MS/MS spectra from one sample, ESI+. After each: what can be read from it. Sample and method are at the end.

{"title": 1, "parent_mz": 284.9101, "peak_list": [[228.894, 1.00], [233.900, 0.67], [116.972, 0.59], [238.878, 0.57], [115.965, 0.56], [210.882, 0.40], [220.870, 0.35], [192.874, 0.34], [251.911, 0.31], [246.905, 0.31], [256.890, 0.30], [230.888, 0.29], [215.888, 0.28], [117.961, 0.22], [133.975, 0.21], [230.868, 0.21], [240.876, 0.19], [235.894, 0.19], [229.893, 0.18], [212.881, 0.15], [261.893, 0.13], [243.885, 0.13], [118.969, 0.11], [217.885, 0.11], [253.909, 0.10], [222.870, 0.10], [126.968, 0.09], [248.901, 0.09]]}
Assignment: Likely inorganic or metal-containing ion. RT 10.4 min.

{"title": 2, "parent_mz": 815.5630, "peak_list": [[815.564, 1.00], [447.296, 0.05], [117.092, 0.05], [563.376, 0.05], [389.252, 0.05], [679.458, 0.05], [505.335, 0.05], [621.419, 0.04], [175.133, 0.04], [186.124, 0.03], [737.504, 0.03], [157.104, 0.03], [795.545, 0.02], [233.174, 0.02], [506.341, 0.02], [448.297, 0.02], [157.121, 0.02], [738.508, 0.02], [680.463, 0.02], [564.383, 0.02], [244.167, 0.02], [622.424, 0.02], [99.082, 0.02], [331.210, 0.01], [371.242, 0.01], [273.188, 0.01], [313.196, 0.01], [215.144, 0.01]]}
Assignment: Ion formula probably C46H81NaO8P+. Another ion of the same compound would help confirm this. RT 9.8 min.
Peak assignments: m/z 99.082 C6H11O+; m/z 117.092 C6H13O2+; m/z 157.121 C9H17O2+; m/z 175.133 C9H19O3+; m/z 233.174 C12H25O4+; m/z 273.188 C18H25O2+; m/z 815.564 C46H81NaO8P+ precursor

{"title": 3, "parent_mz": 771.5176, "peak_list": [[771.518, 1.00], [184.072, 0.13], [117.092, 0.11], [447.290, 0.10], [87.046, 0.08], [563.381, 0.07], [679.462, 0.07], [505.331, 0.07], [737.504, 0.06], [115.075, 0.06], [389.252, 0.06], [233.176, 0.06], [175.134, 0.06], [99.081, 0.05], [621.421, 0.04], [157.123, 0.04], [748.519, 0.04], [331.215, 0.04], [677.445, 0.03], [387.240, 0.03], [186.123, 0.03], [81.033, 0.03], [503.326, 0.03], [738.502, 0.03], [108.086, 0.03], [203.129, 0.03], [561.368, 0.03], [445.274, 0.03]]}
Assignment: Low-mass fragments fit 87.046 C4H7O2+. Formula: undetermined. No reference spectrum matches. RT 9.7 min.

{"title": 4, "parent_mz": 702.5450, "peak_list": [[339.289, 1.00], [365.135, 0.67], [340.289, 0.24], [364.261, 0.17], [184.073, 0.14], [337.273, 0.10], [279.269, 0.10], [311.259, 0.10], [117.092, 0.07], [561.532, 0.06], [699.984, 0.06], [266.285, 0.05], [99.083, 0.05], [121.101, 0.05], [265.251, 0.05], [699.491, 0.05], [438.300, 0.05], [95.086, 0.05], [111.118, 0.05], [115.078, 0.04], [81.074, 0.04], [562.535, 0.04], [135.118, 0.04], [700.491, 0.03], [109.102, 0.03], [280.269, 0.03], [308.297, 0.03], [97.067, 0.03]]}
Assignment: The ion is C39H77NO7P+. This scan alone may not settle the call. RT 9.7 min.
Peak assignments: m/z 95.086 C7H11+; m/z 111.118 C8H15+; m/z 117.092 C6H13O2+; m/z 121.101 C9H13+; m/z 184.073 C5H15NO4P+; m/z 265.251 C18H33O+; m/z 266.285 C18H36N+; m/z 279.269 C19H35O+; m/z 311.259 C19H35O3+; m/z 337.273 C21H37O3+; m/z 339.289 C21H39O3+; m/z 340.289 C20H38NO3+; m/z 438.300 C21H45NO6P+; m/z 561.532 C37H69O3+

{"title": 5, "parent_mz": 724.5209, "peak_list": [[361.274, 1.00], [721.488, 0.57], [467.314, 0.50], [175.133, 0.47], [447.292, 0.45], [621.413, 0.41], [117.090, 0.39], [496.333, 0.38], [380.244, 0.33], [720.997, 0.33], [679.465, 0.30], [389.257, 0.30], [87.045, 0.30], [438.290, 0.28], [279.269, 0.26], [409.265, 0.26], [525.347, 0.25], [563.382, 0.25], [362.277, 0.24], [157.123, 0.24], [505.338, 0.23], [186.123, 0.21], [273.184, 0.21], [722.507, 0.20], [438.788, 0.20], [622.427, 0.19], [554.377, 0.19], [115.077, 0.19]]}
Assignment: Probably PE O-36:5, C41H74NO7P, as [M+H]+. This scan alone may not settle the call. RT 9.5 min.
Peak assignments: m/z 87.045 C4H7O2+; m/z 115.077 C6H11O2+; m/z 117.090 C6H13O2+; m/z 157.123 C9H17O2+; m/z 175.133 C9H19O3+; m/z 273.184 C18H25O2+; m/z 279.269 C19H35O+; m/z 361.274 C23H37O3+; m/z 447.292 C23H44O6P+; m/z 467.314 C23H48O7P+; m/z 622.427 C35H61NO6P+; m/z 679.465 C39H68O7P+ (loss of C2H7N)

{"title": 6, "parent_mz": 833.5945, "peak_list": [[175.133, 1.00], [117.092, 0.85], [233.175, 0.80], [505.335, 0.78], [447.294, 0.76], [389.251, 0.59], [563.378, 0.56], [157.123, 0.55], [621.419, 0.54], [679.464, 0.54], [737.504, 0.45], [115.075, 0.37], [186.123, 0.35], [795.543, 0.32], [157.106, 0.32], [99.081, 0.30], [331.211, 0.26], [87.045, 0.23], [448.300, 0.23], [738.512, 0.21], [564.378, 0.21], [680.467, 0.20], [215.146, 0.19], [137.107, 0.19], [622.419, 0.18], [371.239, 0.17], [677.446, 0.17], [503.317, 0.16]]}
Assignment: Low-mass fragments fit 87.045 C4H7O2+. Formula: undetermined. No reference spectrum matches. RT 10.0 min.

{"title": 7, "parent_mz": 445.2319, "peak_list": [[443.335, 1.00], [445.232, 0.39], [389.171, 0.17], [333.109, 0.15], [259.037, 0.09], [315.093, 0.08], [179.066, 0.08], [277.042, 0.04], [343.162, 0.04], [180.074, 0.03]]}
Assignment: Ion formula probably C20H39NaO7P+. Much of the strong signal is not assigned to this ion. RT 10.2 min.

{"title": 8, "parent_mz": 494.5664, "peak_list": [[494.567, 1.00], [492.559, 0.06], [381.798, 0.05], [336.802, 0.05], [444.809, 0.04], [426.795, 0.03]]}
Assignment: Likely inorganic or metal-containing ion. RT 9.8 min.

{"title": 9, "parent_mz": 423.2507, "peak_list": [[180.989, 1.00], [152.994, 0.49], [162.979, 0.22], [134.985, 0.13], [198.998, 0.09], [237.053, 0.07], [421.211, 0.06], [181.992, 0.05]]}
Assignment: C20H40O7P+; most likely C20H39O7P as [M+H]+. No structure assigned. This scan alone may not settle the call. RT 10.4 min.
Possible structures for C20H39O7P [M+H]+ (probability): 0.30 dibutyl 2-dibutoxyphosphorylbutanedioate, CCCCOC(=O)CC(C(=O)OCCCC)P(=O)(OCCCC)OCCCC; 0.11 (1,4-dioctoxy-1,4-dioxobutan-2-yl)phosphonic acid, CCCCCCCCOC(=O)CC(C(=O)OCCCCCCCC)P(=O)(O)O; 0.59 something else
Peak assignments: m/z 134.985 C3H4O4P+; m/z 152.994 C3H6O5P+; m/z 162.979 C4H4O5P+; m/z 180.989 C4H6O6P+; m/z 237.053 C8H14O6P+

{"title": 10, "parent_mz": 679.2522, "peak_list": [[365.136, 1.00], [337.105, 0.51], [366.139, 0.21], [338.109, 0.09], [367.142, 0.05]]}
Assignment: Ranked ion formulas (unconfirmed): C40H39O10+, score 0.14. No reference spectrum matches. RT 9.8 min.

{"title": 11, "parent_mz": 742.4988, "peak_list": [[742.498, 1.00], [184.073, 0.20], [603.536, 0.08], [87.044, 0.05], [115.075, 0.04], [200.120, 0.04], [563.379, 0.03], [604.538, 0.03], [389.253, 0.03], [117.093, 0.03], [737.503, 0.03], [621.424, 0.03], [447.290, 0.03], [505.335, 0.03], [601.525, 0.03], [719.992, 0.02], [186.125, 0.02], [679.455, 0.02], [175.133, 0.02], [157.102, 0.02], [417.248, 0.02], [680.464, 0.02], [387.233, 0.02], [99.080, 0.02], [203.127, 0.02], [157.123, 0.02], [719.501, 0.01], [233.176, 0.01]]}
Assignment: Low-mass fragments fit 87.044 C4H7O2+. Ranked ion formulas (unconfirmed): C40H73NO9P+, score 0.15. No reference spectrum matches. RT 9.6 min.

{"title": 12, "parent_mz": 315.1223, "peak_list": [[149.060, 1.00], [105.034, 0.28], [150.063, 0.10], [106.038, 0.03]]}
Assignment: [M+H]+ of C18H18O5; probably Diethylene glycol dibenzoate, O=C(OCCOCCOC(=O)c1ccccc1)c1ccccc1 or a near isomer. RT 9.7 min.
Possible structures for C18H18O5 [M+H]+ (probability): 0.42 Diethylene glycol dibenzoate, O=C(OCCOCCOC(=O)c1ccccc1)c1ccccc1; 0.58 something else
Peak assignments: m/z 105.034 C7H5O+; m/z 149.060 C9H9O2+

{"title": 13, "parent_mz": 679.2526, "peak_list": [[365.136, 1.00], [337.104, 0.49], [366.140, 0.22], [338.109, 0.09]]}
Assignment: Ranked ion formulas (unconfirmed): C40H39O10+, score 0.19. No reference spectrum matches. RT 10.3 min.

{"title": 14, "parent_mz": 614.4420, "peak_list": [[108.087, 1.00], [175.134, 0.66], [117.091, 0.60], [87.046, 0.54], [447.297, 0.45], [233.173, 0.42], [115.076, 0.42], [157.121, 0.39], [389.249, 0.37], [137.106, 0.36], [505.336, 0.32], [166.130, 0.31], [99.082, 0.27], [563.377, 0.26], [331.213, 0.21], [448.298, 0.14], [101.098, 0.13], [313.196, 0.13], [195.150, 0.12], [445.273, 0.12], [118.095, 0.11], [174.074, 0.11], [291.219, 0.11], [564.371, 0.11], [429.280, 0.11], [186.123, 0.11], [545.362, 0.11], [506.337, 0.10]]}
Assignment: Low-mass fragments fit 99.082 C6H11O+, 87.046 C4H7O2+. Formula: undetermined. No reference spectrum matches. RT 10.7 min.

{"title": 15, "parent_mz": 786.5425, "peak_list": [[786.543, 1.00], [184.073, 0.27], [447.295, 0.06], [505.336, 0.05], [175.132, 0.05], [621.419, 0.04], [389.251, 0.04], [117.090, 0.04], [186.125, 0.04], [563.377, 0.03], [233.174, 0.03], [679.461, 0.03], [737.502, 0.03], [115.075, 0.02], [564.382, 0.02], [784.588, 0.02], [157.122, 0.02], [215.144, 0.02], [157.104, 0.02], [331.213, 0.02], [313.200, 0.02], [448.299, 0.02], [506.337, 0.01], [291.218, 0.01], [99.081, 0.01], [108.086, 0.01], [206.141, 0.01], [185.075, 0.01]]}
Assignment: Ion formula probably C44H78NNaO7P+. Another ion of the same compound would help confirm this. RT 9.6 min.
Peak assignments: m/z 99.081 C6H11O+; m/z 115.075 C6H11O2+; m/z 117.090 C6H13O2+; m/z 157.122 C9H17O2+; m/z 175.132 C9H19O3+; m/z 186.125 C11H17NNa+; m/z 206.141 C9H20NO4+; m/z 233.174 C12H25O4+; m/z 786.543 C44H78NNaO7P+ precursor

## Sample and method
Species: Homo sapiens
Instrument: maXis
Preparation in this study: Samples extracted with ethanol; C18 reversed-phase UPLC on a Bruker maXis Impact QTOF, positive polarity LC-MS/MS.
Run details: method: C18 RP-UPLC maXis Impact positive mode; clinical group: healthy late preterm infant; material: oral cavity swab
